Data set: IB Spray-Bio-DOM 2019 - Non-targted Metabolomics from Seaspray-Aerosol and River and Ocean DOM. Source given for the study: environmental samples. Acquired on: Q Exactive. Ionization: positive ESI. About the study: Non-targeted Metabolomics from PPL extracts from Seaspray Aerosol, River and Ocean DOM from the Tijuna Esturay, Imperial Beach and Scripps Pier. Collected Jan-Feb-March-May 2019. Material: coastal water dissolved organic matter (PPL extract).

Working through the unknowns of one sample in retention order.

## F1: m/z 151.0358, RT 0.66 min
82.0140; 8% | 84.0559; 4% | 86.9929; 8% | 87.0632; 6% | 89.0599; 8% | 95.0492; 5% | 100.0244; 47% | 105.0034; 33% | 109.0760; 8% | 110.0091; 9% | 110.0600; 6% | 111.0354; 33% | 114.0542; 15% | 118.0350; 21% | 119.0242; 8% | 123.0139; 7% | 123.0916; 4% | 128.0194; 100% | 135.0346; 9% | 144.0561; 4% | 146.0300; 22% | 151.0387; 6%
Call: Reads as magnesium adduct ion (MgC5H7N2O2+). A better scan would help confirm this.

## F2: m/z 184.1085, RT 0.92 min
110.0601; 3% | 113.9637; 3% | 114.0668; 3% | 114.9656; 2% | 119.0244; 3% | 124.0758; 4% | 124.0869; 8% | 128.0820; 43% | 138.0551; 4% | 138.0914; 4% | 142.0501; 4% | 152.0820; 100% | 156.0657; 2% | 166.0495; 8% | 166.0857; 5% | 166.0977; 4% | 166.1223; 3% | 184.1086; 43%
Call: Losses from the precursor: CH4O to 152.0820. Likely formula C8H13N3O2 ([M+H]+, ion C8H14N3O2+).

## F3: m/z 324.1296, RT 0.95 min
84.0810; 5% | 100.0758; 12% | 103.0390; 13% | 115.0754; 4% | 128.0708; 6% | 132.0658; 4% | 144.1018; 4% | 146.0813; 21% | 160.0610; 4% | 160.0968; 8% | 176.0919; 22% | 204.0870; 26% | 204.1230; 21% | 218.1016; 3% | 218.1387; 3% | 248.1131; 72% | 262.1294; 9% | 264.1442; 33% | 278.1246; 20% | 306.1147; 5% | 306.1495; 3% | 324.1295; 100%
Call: Losses from the precursor: CH2O2 to 278.1246. Assigned ions: 248.1131 C10H18NO6+, 204.0870 C8H14NO5+, 176.0919 C7H14NO4+. Likely formula C12H21NO9 ([M+H]+, ion C12H22NO9+).

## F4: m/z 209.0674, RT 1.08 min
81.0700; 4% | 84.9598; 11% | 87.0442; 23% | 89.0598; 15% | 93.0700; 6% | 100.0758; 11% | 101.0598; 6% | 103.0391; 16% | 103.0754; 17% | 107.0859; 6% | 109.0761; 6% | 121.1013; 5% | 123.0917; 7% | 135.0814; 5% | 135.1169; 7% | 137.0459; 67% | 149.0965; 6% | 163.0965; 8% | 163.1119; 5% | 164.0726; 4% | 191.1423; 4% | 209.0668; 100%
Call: Fragments with one fitting formula: 137.0459 C5H5N4O+, 103.0754 C5H11O2+, 103.0391 C4H7O3+, 101.0598 C5H9O2+, 100.0758 C5H10NO+, 93.0700 C7H9+, 89.0598 C4H9O2+, 87.0442 C4H7O2+. Often a marker: 89.0598 (polyethylene glycol unit); isomers are possible. Ranked ion formulas (unconfirmed): C8H9N4O3+ (48% of fragment height). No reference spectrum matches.

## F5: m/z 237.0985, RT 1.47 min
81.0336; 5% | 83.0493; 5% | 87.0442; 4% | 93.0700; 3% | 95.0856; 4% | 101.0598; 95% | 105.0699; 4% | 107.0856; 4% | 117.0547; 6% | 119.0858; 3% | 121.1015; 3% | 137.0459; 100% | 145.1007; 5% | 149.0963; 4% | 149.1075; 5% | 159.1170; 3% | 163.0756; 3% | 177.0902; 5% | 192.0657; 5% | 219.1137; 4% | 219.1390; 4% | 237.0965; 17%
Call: [M+H]+ of C10H12N4O3; best candidate, uncertain: Didanosine, O=c1nc[nH]c2c1ncn2C1CCC(CO)O1.
Ranked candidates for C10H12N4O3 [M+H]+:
Didanosine, O=c1nc[nH]c2c1ncn2C1CCC(CO)O1: 69%
CC1OC(n2ncc3c(=O)[nH]cnc32)CC1O: 5%
O=c1[nH]ncc2c1ncn2C1CCC(CO)O1: 3%
something else: 23%

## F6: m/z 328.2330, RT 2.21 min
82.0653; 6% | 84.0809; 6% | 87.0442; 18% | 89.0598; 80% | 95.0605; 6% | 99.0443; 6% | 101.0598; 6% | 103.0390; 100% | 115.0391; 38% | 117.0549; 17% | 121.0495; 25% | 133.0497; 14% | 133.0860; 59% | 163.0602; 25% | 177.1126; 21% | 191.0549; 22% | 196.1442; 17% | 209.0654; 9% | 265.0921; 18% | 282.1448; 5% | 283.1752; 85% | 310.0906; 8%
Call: Losses from the precursor: C2H7N to 283.1752. Likely formula C14H30O7 ([M+NH4]+, ion C14H34NO7+). A better scan would help confirm this.
Ranked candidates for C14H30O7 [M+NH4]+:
CCOCCOCCOCCOCCOCCOCCO: 27%
CCC(O)COCCOCCOCCOCCOCCO: 3%
something else: 70%

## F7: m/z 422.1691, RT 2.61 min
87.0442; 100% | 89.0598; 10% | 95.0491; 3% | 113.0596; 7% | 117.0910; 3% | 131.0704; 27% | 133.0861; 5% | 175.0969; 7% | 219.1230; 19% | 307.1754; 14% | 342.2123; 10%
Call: Fragments with one fitting formula: 131.0704 C6H11O3+, 113.0596 C6H9O2+, 89.0598 C4H9O2+, 87.0442 C4H7O2+. Ranked ion formulas (unconfirmed): C16H29N3O8P+ (94% of fragment height); C14H32NO11S+ (93% of fragment height). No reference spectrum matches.

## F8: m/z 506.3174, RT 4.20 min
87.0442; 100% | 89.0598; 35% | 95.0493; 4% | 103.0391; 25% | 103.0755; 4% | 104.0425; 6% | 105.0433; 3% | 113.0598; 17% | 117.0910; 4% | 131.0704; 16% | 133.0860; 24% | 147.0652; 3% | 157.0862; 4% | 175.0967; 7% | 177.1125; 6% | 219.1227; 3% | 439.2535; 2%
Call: Tentative composition C21H48NO12+.
Ranked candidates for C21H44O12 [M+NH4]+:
OCCOCCOCC(COCCOCCO)(COCCOCCO)COCCOCCO: 10%
COC(O)COCCOCCOCCOCCOCCOCCOCCOCCOCCO: 5%
something else: 85%

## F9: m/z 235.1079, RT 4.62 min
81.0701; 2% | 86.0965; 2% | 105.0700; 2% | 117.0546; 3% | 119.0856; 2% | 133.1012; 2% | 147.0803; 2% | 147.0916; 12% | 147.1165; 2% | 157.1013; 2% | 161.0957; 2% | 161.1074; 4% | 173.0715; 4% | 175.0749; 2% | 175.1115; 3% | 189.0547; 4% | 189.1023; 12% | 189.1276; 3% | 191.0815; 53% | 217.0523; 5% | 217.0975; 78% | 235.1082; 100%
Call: Losses from the precursor: H2O to 217.0975, CH2O2 to 189.1023. Fragments: 217.0975 C12H13N2O2+, 191.0815 C10H11N2O2+, 189.1023 C11H13N2O+, 147.0916 C9H11N2+. [M+H]+ of C12H14N2O3; best candidate, uncertain: 4-(2-hydroxyethyl)-6,7-dimethyl-1H-quinoxaline-2,3-dione, Cc1cc2[nH]c(=O)c(=O)n(CCO)c2cc1C.
Ranked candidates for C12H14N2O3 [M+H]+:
4-(2-hydroxyethyl)-6,7-dimethyl-1H-quinoxaline-2,3-dione, Cc1cc2[nH]c(=O)c(=O)n(CCO)c2cc1C: 56%
something else: 44%

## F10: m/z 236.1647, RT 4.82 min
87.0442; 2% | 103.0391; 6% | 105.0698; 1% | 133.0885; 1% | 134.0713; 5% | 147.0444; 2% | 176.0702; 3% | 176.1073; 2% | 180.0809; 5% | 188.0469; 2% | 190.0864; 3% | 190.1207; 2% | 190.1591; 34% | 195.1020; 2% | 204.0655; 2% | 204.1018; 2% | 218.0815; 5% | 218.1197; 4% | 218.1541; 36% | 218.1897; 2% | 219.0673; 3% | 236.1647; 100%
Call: Losses from the precursor: H2O to 218.1541, CH2O2 to 190.1591. Fragment formulas: 218.1541 C14H20NO+, 190.1591 C13H20N+, 176.1073 C11H14NO+. Likely formula C14H21NO2 ([M+H]+, ion C14H22NO2+).

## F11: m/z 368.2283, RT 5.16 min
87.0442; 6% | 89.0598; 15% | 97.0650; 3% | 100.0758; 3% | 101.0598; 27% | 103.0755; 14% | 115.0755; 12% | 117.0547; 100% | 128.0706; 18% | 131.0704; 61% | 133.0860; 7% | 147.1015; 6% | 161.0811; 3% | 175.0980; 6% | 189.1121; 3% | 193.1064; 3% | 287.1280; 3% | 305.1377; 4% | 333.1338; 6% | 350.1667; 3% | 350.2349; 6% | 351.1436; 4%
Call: Peaks explained: 131.0704 C6H11O3+, 117.0547 C5H9O3+. Likely formula C16H30O8 ([M+NH4]+, ion C16H34NO8+).
Ranked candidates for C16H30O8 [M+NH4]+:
CCOC(=O)CCOCCOCCOCCOCCC(=O)OCC: 16%
C=CCOCCOCCOCCOCCOCCOCC(=O)OC: 10%
C=CCOCCOCCOCCOCCOCCOCCC(=O)O: 6%
C=COCCOCCOCCOCCOCCOCCC(=O)OC: 4%
something else: 64%

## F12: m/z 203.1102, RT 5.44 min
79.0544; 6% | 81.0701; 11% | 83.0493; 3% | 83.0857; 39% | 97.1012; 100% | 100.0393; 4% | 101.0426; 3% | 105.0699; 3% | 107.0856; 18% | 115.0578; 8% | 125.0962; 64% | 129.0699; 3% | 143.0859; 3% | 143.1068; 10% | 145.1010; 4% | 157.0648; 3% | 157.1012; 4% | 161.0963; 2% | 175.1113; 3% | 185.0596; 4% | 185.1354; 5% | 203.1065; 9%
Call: Tentative composition C10H19O2S+.

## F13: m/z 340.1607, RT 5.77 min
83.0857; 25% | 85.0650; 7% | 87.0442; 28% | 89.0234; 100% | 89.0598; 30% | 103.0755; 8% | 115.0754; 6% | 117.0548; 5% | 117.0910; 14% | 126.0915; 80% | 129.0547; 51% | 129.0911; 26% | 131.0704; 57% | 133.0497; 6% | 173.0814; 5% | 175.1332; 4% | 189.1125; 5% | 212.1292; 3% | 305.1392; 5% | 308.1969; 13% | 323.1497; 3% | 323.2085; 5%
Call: Tentative composition C13H26NO9+.

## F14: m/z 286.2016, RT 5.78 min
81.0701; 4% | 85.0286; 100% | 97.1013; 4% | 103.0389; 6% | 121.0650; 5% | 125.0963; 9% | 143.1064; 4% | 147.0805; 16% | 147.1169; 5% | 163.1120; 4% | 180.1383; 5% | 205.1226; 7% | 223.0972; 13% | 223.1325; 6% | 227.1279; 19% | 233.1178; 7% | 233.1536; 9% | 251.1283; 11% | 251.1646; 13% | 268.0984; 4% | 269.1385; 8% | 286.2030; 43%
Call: Losses from the precursor: H2O + NH3 to 251.1646, C3H9N to 227.1279. The ion is C15H28NO4+. A better scan would help confirm this.

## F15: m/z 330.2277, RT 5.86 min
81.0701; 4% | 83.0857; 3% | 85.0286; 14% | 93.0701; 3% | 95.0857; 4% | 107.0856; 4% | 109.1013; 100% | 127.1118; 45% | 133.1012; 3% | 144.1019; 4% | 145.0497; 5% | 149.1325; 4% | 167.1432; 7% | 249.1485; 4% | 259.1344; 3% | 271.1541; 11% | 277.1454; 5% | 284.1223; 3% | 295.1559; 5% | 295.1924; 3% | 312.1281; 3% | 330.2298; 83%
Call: Losses from the precursor: C3H9N to 271.1541. Fragments with one fitting formula: 167.1432 C11H19O+, 127.1118 C8H15O+, 109.1013 C8H13+, 85.0286 C4H5O2+. Ranked ion formulas (unconfirmed): C17H32NO5+ (83% of fragment height). Top candidate: [M+H]+ of C17H31NO5. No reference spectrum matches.

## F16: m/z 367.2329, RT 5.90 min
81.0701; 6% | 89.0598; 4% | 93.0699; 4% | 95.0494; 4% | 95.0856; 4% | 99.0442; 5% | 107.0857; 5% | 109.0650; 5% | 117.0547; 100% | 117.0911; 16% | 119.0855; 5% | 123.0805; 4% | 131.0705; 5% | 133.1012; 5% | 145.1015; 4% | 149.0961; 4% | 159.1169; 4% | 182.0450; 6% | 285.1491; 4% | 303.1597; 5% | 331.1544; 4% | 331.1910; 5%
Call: Likely formula C17H34O8 ([M+H]+, ion C17H35O8+).

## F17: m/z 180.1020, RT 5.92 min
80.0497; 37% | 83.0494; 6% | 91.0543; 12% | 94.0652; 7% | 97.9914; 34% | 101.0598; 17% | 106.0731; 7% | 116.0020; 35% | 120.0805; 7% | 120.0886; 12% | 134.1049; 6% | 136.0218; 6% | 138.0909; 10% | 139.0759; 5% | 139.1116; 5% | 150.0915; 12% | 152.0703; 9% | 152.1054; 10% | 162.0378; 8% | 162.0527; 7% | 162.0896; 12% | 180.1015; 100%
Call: Losses from the precursor: C2H4 to 152.0703, CH2O to 150.0915, C2H2O to 138.0909, C2H4O2 to 120.0805. The ion is C10H14NO2+. A better scan would help confirm this.

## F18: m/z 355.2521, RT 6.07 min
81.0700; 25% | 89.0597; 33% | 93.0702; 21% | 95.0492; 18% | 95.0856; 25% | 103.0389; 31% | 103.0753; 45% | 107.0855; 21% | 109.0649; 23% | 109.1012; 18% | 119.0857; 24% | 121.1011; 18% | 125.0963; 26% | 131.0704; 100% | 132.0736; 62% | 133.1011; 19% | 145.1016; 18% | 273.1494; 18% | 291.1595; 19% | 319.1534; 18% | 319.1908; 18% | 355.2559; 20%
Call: Likely formula C16H32O7 ([M+NH4]+, ion C16H36NO7+). The selected precursor is its M+1 isotope peak.

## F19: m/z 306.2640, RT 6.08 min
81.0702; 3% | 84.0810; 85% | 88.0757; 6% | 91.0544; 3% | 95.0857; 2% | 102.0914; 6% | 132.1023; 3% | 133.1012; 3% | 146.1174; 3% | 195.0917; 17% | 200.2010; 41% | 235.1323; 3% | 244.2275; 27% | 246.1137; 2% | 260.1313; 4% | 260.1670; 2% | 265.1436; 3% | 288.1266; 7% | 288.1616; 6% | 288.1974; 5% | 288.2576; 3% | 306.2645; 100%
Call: Tentative composition C16H36NO4+.

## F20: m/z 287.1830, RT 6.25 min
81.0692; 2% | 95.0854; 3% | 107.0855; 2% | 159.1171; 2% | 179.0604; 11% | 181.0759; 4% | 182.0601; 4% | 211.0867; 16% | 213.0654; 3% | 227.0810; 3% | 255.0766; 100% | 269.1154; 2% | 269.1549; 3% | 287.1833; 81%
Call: The ion is C13H28NaO5+. This ion alone may not settle the call. Some main peaks are unassigned, so the spectrum may be mixed.

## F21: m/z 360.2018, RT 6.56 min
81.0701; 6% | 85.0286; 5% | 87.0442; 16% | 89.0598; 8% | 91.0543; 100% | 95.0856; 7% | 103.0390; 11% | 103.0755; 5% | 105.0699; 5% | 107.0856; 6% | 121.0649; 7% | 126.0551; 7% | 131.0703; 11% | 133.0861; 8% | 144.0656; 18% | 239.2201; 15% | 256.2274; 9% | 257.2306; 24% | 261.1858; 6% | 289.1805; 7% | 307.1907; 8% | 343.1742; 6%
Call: Fragments: 131.0703 C6H11O3+, 121.0649 C8H9O+, 103.0390 C4H7O3+, 91.0543 C7H7+, 89.0598 C4H9O2+, 87.0442 C4H7O2+. Likely formula C17H26O7 ([M+NH4]+, ion C17H30NO7+).
Ranked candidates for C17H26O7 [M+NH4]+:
O=C(COCCOCCOCCOCCO)OCc1ccccc1: 11%
O=C(O)COCCOCCOCCOCCOCc1ccccc1: 8%
something else: 81%

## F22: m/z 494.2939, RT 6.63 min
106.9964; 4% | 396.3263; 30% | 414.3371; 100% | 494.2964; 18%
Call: Losses from the precursor: SO3 to 414.3371. Main product ions: 414.3371 C27H44NO2+, 396.3263 C27H42NO+. Likely formula C27H43NO5S ([M+H]+, ion C27H44NO5S+).
Ranked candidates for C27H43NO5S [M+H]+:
CC1CCC2C(C)C3CCC4C(CC5C4CC(=O)C4CC(OS(=O)(=O)O)CCC45C)C3CN2C1 (in silico): 10%
CC1CCC2C(C)C3CCC4C(CC5C4CC(OS(=O)(=O)O)C4CC(=O)CCC45C)C3CN2C1 (in silico): 3%
something else: 87%
